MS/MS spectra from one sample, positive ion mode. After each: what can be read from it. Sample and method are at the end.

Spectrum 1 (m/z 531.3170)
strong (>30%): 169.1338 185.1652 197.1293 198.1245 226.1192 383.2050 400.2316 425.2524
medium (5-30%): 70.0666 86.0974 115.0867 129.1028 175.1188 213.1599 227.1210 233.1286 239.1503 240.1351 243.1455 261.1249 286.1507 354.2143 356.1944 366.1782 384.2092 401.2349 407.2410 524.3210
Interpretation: Low-mass fragments fit 169.1338 C9H17N2O+, 129.1028 C6H13N2O+, 115.0867 C5H11N2O+. It comes off at 3.1 min.

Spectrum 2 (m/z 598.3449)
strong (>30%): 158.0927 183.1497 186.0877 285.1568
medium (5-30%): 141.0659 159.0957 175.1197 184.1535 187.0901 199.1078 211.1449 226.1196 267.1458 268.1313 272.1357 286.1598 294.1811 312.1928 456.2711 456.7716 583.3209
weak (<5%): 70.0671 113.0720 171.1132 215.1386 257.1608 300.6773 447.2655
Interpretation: Low-mass fragments fit 158.0927 C6H12N3O2+, 141.0659 C6H9N2O2+. Formula candidates: C28H48N5O9+, score 0.22. It comes off at 3.1 min.

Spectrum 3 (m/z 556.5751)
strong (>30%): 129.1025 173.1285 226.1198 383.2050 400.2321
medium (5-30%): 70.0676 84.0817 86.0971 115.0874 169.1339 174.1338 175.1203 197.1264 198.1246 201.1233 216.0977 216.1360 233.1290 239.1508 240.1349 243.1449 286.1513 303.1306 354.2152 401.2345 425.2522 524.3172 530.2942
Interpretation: Low-mass fragments fit 173.1285 C8H17N2O2+, 169.1339 C9H17N2O+, 129.1025 C6H13N2O+, 86.0971 C5H12N+. Commonly read as 86.0971 (leucine or isoleucine immonium), though other structures fit. It comes off at 3.2 min.

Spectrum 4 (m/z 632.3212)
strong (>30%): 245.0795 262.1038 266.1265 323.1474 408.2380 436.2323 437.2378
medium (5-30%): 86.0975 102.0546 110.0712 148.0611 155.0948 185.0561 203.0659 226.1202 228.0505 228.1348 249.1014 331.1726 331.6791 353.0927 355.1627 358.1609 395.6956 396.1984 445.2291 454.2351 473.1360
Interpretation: Low-mass fragments fit 110.0712 C5H8N3+, 102.0546 C4H8NO2+. It comes off at 3.2 min.

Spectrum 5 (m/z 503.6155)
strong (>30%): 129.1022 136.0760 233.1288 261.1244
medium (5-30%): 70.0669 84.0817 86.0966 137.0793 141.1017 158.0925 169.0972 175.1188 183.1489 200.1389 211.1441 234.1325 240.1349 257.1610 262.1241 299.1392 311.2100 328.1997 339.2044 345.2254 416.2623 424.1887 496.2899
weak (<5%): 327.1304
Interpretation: Low-mass fragments fit 169.0972 C8H13N2O2+, 158.0925 C6H12N3O2+, 136.0760 C8H10NO+, 129.1022 C6H13N2O+, 86.0966 C5H12N+. Commonly read as 136.0760 (tyrosine immonium), though other structures fit. It comes off at 3.2 min.

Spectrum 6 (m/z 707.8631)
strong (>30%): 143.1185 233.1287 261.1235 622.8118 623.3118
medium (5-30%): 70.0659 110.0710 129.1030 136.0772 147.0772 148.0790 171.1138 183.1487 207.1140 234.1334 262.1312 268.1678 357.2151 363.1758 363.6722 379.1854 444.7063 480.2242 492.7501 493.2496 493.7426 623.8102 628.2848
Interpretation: Low-mass fragments fit 143.1185 C7H15N2O+, 110.0710 C5H8N3+. It comes off at 3.2 min.

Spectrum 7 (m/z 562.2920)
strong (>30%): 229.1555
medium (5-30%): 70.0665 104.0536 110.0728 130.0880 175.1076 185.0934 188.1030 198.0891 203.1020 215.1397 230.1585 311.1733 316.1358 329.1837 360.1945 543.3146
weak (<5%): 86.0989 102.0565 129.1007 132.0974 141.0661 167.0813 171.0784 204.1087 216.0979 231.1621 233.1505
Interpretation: Ion C24H44N5O8S+, likely [M+H]+ of C24H43N5O8S; structure open. It comes off at 3.2 min.
Peak formulas, by exact mass: 104.0536 C4H10NS+; 175.1076 C7H15N2O3+; 188.1030 C7H14N3O3+; 203.1020 C8H15N2O4+; 215.1397 C10H19N2O3+; 216.0979 C8H14N3O4+; 229.1555 C11H21N2O3+; 233.1505 C10H21N2O4+; 360.1945 C16H30N3O4S+

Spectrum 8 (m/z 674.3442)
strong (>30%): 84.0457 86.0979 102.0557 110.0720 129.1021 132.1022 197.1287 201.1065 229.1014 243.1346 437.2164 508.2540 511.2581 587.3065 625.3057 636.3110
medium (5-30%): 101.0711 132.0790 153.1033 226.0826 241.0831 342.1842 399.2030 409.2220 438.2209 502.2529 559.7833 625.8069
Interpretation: Low-mass fragments fit 132.1022 C6H14NO2+, 129.1021 C6H13N2O+, 101.0711 C4H9N2O+. It comes off at 3.3 min.

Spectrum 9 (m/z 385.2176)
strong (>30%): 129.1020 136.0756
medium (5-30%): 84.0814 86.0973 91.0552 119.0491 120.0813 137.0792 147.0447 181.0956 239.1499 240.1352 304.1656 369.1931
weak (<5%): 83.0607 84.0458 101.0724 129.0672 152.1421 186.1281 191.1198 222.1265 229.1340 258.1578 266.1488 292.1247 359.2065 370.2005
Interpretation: Low-mass fragments fit 136.0756 C8H10NO+, 129.1020 C6H13N2O+, 120.0813 C8H10N+, 84.0814 C5H10N+. Commonly read as 136.0756 (tyrosine immonium), 120.0813 (phenylalanine immonium), though other structures fit. It comes off at 3.3 min.

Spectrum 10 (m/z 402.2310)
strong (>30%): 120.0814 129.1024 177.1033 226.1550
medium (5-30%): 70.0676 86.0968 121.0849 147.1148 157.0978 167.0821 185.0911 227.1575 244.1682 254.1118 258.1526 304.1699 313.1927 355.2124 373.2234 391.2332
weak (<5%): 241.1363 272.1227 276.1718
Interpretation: Low-mass fragments fit 167.0821 C8H11N2O2+, 157.0978 C7H13N2O2+, 129.1024 C6H13N2O+, 120.0814 C8H10N+, 86.0968 C5H12N+. Commonly read as 120.0814 (phenylalanine immonium), though other structures fit. It comes off at 3.3 min.

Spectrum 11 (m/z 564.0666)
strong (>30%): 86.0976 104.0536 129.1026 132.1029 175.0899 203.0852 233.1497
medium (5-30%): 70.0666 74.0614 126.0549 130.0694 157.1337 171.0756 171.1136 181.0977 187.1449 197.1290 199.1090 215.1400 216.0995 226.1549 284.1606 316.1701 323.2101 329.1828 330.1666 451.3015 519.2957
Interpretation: Low-mass fragments fit 157.1337 C8H17N2O+, 129.1026 C6H13N2O+, 126.0549 C6H8NO2+. It comes off at 3.3 min.

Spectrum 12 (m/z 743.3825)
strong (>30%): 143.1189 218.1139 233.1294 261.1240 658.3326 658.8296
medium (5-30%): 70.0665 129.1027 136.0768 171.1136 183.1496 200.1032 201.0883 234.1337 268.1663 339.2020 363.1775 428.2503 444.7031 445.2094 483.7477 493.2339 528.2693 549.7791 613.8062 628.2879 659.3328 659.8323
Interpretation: Low-mass fragments fit 129.1027 C6H13N2O+. It comes off at 3.3 min.

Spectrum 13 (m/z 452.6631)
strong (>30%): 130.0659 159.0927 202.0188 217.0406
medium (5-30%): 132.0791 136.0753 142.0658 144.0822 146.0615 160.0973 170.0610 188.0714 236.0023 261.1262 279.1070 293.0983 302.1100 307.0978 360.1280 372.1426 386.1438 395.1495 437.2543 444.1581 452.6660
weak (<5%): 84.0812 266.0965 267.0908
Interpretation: Low-mass fragments fit 142.0658 C10H8N+, 136.0753 C8H10NO+. It comes off at 3.3 min.

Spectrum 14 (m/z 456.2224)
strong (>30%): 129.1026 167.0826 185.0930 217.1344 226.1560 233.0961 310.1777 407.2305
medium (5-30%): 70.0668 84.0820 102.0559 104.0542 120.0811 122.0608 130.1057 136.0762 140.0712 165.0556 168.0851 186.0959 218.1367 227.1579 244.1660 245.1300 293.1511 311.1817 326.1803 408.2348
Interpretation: Low-mass fragments fit 140.0712 C7H10NO2+, 136.0762 C8H10NO+, 129.1026 C6H13N2O+, 120.0811 C8H10N+. It comes off at 3.3 min.

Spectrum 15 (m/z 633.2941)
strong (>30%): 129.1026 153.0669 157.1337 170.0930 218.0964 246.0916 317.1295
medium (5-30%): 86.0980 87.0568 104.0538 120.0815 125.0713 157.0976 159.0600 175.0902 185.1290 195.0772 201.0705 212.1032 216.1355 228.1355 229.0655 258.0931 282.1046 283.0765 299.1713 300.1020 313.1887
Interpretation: Low-mass fragments fit 170.0930 C7H12N3O2+, 157.1337 C8H17N2O+, 157.0976 C7H13N2O2+, 129.1026 C6H13N2O+, 125.0713 C6H9N2O+. It comes off at 3.3 min.

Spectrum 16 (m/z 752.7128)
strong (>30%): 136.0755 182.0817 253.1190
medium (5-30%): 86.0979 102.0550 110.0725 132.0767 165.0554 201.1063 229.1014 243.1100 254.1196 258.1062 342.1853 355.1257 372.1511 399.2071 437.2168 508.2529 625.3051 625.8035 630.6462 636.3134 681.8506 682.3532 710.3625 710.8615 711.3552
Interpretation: Low-mass fragments fit 136.0755 C8H10NO+, 102.0550 C4H8NO2+. Commonly read as 136.0755 (tyrosine immonium), though other structures fit. It comes off at 3.4 min.

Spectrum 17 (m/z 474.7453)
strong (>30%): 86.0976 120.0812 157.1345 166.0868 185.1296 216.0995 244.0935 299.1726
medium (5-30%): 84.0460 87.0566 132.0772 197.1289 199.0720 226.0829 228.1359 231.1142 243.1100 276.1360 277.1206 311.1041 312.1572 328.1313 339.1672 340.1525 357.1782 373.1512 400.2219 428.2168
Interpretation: Low-mass fragments fit 166.0868 C9H12NO2+, 120.0812 C8H10N+. Commonly read as 120.0812 (phenylalanine immonium), though other structures fit. It comes off at 3.4 min.

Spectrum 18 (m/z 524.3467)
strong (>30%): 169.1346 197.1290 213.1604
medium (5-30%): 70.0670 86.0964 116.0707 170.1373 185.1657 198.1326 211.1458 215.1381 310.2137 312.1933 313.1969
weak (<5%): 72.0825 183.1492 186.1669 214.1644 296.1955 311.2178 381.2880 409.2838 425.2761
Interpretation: Tentatively CC(C)CC(NC(=O)C(N)C(C)C)C(=O)N1CCCC1C(=O)NC(C(=O)N1CCCC1C(=O)O)C(C)C or a related isomer (C26H45N5O6, [M+H]+). It comes off at 3.4 min.
Peak formulas, by exact mass: 86.0964 C5H12N+; 116.0707 C5H10NO2+; 169.1346 C9H17N2O+; 185.1657 C10H21N2O+; 197.1290 C10H17N2O2+; 213.1604 C11H21N2O2+; 310.2137 C16H28N3O3+; 312.1933 C17H28O5+•
Candidates for C26H45N5O6 [M+H]+, with the chance of each: CC(C)CC(NC(=O)C(N)C(C)C)C(=O)N1CCCC1C(=O)NC(C(=O)N1CCCC1C(=O)O)C(C)C (59%); CCC(C)C(NC(=O)C(N)C(C)C)C(=O)N1CCCC1C(=O)NC(C(=O)N1CCCC1C(=O)O)C(C)C (in silico) (3%); something else (38%)

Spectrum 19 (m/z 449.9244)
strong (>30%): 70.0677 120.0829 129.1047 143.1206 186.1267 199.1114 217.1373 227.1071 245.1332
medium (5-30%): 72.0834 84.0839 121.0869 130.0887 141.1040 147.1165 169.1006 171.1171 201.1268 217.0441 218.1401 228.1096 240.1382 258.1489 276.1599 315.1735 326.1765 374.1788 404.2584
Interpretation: Low-mass fragments fit 171.1171 C13H15+, 147.1165 C11H15+. It comes off at 3.4 min.

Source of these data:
Sample origin: Mus musculus
MS platform: impact
Run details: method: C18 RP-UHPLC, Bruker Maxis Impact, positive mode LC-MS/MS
Tags: GNPS, Metabolomics, mus musculus
MassIVE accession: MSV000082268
